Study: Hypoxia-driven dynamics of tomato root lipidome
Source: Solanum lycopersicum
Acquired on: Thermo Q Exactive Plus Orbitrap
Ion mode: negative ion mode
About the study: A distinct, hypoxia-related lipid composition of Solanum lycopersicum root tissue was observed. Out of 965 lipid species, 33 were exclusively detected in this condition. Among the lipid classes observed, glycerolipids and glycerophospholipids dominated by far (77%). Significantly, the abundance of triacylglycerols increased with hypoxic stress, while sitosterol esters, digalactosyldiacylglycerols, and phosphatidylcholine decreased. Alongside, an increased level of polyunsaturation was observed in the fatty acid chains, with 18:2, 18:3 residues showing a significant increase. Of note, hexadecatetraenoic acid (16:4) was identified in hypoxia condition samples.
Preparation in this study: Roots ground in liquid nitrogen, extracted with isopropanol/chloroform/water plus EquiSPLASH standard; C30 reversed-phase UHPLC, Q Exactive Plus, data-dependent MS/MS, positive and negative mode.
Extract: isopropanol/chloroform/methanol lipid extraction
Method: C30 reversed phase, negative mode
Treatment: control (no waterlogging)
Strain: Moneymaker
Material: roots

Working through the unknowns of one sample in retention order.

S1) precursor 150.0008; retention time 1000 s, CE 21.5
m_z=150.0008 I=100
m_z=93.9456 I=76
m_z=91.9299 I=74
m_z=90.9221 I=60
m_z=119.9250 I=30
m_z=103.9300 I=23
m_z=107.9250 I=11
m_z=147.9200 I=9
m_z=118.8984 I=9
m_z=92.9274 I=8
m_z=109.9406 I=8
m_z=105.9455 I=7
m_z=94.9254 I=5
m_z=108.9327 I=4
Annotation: Reads as inorganic or metal-containing ion. The spectrum may be mixed.

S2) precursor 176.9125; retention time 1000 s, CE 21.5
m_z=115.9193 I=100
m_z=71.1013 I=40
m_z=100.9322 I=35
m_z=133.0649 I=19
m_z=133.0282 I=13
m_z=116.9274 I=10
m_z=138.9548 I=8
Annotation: Reads as inorganic or metal-containing ion.

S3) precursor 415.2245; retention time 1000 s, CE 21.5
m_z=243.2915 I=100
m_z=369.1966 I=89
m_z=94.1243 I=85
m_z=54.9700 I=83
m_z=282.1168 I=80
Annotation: Tentative composition C23H31N2O5-. This ion alone may not settle the call. Some main peaks are unassigned, so the spectrum may be mixed.

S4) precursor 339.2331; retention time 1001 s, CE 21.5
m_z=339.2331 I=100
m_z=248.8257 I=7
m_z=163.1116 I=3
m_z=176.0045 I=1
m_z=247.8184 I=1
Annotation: Ion formula C23H31O2-; adduct and structure open.

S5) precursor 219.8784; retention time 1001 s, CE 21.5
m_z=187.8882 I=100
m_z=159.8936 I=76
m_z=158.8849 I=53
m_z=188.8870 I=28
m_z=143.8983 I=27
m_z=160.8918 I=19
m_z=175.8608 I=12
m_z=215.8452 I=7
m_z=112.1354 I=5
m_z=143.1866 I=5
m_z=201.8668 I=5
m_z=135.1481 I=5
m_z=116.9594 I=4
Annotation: Reads as inorganic or metal-containing ion.

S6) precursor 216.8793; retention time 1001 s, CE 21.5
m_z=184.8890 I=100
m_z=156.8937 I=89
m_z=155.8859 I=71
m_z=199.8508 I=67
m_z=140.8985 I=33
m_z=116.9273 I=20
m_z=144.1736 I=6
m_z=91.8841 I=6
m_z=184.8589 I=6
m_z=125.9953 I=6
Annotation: Reads as inorganic or metal-containing ion.

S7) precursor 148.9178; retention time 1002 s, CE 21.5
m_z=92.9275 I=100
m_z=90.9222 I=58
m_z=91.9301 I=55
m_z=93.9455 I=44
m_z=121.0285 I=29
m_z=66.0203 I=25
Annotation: Reads as inorganic or metal-containing ion.

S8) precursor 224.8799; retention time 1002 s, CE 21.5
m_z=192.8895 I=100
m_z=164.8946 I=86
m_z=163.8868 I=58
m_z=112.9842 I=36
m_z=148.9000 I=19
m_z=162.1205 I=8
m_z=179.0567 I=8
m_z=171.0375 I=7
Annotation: Reads as inorganic or metal-containing ion.
